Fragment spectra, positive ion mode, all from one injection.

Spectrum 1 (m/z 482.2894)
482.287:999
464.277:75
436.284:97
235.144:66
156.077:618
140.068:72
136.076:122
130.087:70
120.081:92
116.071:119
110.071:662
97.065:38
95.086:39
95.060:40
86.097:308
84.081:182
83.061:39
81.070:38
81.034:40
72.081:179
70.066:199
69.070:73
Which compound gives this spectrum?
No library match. No formula scored well. Neutral losses: H2O to 464.277, CH2O2 to 436.284. By mass alone: 130.087 C6H12NO2+, 120.081 C8H10N+, 116.071 C5H10NO2+, 97.065 C6H9O+, 95.086 C7H11+, 95.060 C5H7N2+, 86.097 C5H12N+, 84.081 C5H10N+, 83.061 C4H7N2+, 81.070 C6H9+, 81.034 C5H5O+, 72.081 C4H10N+, 70.066 C4H8N+, 69.070 C5H9+. Commonly read as 86.097 (leucine or isoleucine immonium), 84.081 (lysine or pipecolate immonium), 70.066 (proline immonium), though other structures fit. tR 153 s.

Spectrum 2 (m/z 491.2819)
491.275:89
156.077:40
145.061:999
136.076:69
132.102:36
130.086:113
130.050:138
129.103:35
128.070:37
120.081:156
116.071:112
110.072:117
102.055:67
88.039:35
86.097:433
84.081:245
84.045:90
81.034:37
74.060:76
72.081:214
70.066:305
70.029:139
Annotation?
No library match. No formula scored well. By mass alone: 145.061 C5H9N2O3+, 136.076 C8H10NO+, 130.050 C5H8NO3+, 120.081 C8H10N+, 116.071 C5H10NO2+, 102.055 C4H8NO2+, 86.097 C5H12N+, 84.081 C5H10N+, 84.045 C4H6NO+, 74.060 C3H8NO+, 72.081 C4H10N+, 70.066 C4H8N+, 70.029 C3H4NO+. Commonly read as 120.081 (phenylalanine immonium), 86.097 (leucine or isoleucine immonium), 84.081 (lysine or pipecolate immonium), though other structures fit. tR 153 s.

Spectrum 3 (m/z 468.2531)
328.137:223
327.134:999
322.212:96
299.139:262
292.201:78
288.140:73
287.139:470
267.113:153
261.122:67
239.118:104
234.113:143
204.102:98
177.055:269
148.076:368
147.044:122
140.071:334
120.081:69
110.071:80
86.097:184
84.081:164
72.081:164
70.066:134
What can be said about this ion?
[M+H]+ of C26H33N3O5; a weak lead is COc1cc(C=CC(=O)NCCCCN(CCCN)C(=O)C=Cc2ccc(O)cc2)ccc1O or something close to it. tR 154 s.
Annotated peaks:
327.134: C18H19N2O4+
322.212: C17H28N3O3+
299.139: C17H19N2O3+
292.201: C16H26N3O2+
287.139: C16H19N2O3+
267.113: C16H15N2O2+
239.118: C15H15N2O+
234.113: C13H16NO3+
204.102: C12H14NO2+
177.055: C10H9O3+
148.076: C9H10NO+
147.044: C9H7O2+
140.071: C7H10NO2+
120.081: C8H10N+
110.071: C5H8N3+
86.097: C5H12N+
84.081: C5H10N+
72.081: C4H10N+
70.066: C4H8N+

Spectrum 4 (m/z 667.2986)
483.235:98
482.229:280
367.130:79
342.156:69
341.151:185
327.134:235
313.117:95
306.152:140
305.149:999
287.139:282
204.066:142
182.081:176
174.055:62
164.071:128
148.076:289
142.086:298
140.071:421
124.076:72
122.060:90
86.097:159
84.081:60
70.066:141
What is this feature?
Likely formula C34H42N4O10 ([M+H]+, ion C34H43N4O10+). tR 154 s.
Annotated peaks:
482.229: C26H32N3O6+
367.130: C20H19N2O5+
341.151: C19H21N2O4+
327.134: C18H19N2O4+
313.117: C17H17N2O4+
305.149: C16H21N2O4+
287.139: C16H19N2O3+
204.066: C11H10NO3+
182.081: C9H12NO3+
174.055: C10H8NO2+
164.071: C9H10NO2+
148.076: C9H10NO+
142.086: C7H12NO2+
140.071: C7H10NO2+
124.076: C7H10NO+
122.060: C7H8NO+
86.097: C5H12N+
84.081: C5H10N+
70.066: C4H8N+

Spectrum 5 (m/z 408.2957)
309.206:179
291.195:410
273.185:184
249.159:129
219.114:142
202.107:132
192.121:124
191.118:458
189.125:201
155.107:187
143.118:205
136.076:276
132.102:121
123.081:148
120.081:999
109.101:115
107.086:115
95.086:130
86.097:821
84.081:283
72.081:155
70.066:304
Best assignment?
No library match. No formula scored well. By mass alone: 132.102 C6H14NO2+, 120.081 C8H10N+, 109.101 C8H13+, 107.086 C8H11+, 95.086 C7H11+, 86.097 C5H12N+, 84.081 C5H10N+, 72.081 C4H10N+, 70.066 C4H8N+. Commonly read as 120.081 (phenylalanine immonium), 86.097 (leucine or isoleucine immonium), 84.081 (lysine or pipecolate immonium), though other structures fit. tR 155 s.

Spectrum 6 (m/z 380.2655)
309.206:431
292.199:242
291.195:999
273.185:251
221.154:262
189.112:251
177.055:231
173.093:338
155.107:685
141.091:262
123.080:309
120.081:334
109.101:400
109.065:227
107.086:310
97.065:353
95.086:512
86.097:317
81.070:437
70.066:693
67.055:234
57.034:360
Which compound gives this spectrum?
Tentative composition C18H38NO7+. tR 155 s.
Annotated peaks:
309.206: C18H29O4+ (H9NO3 lost)
291.195: C18H27O3+ (H11NO4 lost)
189.112: C9H17O4+
177.055: C10H9O3+
155.107: C9H15O2+
141.091: C8H13O2+
123.080: C8H11O+
109.101: C8H13+
109.065: C7H9O+
107.086: C8H11+
97.065: C6H9O+
95.086: C7H11+
81.070: C6H9+
67.055: C5H7+
57.034: C3H5O+

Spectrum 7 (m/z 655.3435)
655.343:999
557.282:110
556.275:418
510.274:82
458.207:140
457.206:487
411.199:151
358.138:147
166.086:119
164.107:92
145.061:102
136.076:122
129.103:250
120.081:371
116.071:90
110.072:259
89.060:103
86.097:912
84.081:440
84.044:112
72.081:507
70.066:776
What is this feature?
Tentative composition C31H48N6NaO8+. tR 155 s.
Annotated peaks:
655.343: C31H48N6NaO8+ precursor
557.282: C28H42N2NaO8+ (C3H6N4 lost)
166.086: C9H12NO2+
164.107: C10H14NO+
145.061: C5H9N2O3+
136.076: C8H10NO+
129.103: C6H13N2O+
120.081: C8H10N+
116.071: C5H10NO2+
110.072: C5H8N3+
86.097: C5H12N+
84.081: C5H10N+
84.044: C4H6NO+
72.081: C4H10N+
70.066: C4H8N+

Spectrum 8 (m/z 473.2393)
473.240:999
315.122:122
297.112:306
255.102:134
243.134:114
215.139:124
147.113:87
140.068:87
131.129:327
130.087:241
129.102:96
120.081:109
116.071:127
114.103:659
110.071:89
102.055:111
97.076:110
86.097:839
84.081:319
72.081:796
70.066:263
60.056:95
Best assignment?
Likely formula C24H32N4O6 ([M+H]+, ion C24H33N4O6+). This scan alone may not settle the call. tR 155 s.
Annotated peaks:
473.240: C24H33N4O6+ precursor
297.112: C18H17O4+
255.102: C16H15O3+
243.134: C11H19N2O4+
215.139: C10H19N2O3+
147.113: C6H15N2O2+
140.068: C5H8N4O+•
131.129: C5H15N4+
130.087: C6H12NO2+
129.102: C6H13N2O+
120.081: C8H10N+
116.071: C5H10NO2+
114.103: C5H12N3+
110.071: C5H8N3+
102.055: C4H8NO2+
97.076: C5H9N2+
86.097: C5H12N+
84.081: C5H10N+
72.081: C4H10N+
70.066: C4H8N+

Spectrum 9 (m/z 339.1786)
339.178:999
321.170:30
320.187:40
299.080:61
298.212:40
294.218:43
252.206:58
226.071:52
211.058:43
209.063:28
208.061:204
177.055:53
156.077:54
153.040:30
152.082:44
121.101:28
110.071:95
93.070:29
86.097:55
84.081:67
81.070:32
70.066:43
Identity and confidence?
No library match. No formula scored well. By mass alone: 152.082 C7H10N3O+, 93.070 C7H9+, 86.097 C5H12N+, 84.081 C5H10N+, 81.070 C6H9+, 70.066 C4H8N+. Commonly read as 86.097 (leucine or isoleucine immonium), 84.081 (lysine or pipecolate immonium), 70.066 (proline immonium), though other structures fit. tR 156 s.

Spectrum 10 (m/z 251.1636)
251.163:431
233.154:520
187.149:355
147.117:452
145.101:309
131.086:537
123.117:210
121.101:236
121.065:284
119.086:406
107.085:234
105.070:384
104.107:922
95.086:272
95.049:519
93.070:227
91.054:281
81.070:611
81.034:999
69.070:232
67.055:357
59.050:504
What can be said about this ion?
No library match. No formula scored well. Neutral losses: H2O to 233.154, CH2O2 + H2O to 187.149. By mass alone: 147.117 C11H15+, 145.101 C11H13+, 131.086 C10H11+, 123.117 C9H15+, 119.086 C9H11+, 107.085 C8H11+, 105.070 C8H9+, 104.107 C5H14NO+, 95.086 C7H11+, 93.070 C7H9+, 91.054 C7H7+, 81.070 C6H9+, 81.034 C5H5O+, 69.070 C5H9+, 67.055 C5H7+, 59.050 C3H7O+. Commonly read as 104.107 (choline), 91.054 (benzyl or tropylium), though other structures fit. tR 156 s.

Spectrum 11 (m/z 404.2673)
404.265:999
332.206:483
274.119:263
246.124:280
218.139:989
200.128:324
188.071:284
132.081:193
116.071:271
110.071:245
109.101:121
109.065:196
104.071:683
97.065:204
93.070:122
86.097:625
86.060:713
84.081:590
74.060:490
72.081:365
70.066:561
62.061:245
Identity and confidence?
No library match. No formula scored well. By mass alone: 132.081 C9H10N+, 116.071 C5H10NO2+, 110.071 C5H8N3+, 109.101 C8H13+, 104.071 C4H10NO2+, 93.070 C7H9+, 86.097 C5H12N+, 86.060 C4H8NO+, 84.081 C5H10N+, 74.060 C3H8NO+, 72.081 C4H10N+, 70.066 C4H8N+, 62.061 C2H8NO+. Commonly read as 110.071 (histidine immonium), 86.097 (leucine or isoleucine immonium), 84.081 (lysine or pipecolate immonium), though other structures fit. tR 156 s.

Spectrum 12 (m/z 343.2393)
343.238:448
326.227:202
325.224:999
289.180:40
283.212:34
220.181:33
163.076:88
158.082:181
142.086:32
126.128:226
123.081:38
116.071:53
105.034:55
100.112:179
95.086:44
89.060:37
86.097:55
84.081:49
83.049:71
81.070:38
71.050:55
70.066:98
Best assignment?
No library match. No formula scored well. By mass alone: 126.128 C8H16N+, 116.071 C5H10NO2+, 100.112 C6H14N+, 86.097 C5H12N+, 83.049 C5H7O+, 71.050 C4H7O+, 70.066 C4H8N+. tR 156 s.

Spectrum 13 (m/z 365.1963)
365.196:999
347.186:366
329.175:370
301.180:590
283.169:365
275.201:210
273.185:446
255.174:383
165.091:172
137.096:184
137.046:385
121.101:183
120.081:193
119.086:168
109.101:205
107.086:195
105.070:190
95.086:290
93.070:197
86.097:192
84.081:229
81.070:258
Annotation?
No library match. Formula candidates: C21H25N4O2+ (score 0.25, explains 100%). Neutral losses: H2O to 347.186, 2 H2O to 329.175, CH2O2 + H2O to 301.180. By mass alone: 137.096 C9H13O+, 120.081 C8H10N+, 119.086 C9H11+, 109.101 C8H13+, 107.086 C8H11+, 105.070 C8H9+, 95.086 C7H11+, 93.070 C7H9+, 86.097 C5H12N+, 84.081 C5H10N+, 81.070 C6H9+. Commonly read as 120.081 (phenylalanine immonium), 86.097 (leucine or isoleucine immonium), 84.081 (lysine or pipecolate immonium), though other structures fit. tR 157 s.

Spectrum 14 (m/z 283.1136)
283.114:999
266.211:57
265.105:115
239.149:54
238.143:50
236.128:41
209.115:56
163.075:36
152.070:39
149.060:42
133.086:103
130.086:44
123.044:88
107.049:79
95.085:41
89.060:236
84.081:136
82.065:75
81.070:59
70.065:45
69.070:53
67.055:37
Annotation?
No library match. No formula scored well. By mass alone: 95.085 C7H11+, 89.060 C4H9O2+, 82.065 C5H8N+, 81.070 C6H9+, 70.065 C4H8N+, 69.070 C5H9+, 67.055 C5H7+. Commonly read as 89.060 (polyethylene glycol unit), 70.065 (proline immonium), though other structures fit. tR 157 s.

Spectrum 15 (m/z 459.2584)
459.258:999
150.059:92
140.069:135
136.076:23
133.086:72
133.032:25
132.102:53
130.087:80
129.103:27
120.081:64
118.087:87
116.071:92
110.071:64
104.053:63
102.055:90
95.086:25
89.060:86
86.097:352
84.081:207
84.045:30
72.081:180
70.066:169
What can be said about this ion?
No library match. No formula scored well. By mass alone: 136.076 C8H10NO+, 130.087 C6H12NO2+, 129.103 C6H13N2O+, 120.081 C8H10N+, 118.087 C5H12NO2+, 116.071 C5H10NO2+, 102.055 C4H8NO2+, 95.086 C7H11+, 89.060 C4H9O2+, 86.097 C5H12N+, 84.081 C5H10N+, 84.045 C4H6NO+, 72.081 C4H10N+, 70.066 C4H8N+. Commonly read as 120.081 (phenylalanine immonium), 89.060 (polyethylene glycol unit), 86.097 (leucine or isoleucine immonium), though other structures fit. tR 157 s.

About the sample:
Species: Mus musculus
Instrument: Q Exactive
Study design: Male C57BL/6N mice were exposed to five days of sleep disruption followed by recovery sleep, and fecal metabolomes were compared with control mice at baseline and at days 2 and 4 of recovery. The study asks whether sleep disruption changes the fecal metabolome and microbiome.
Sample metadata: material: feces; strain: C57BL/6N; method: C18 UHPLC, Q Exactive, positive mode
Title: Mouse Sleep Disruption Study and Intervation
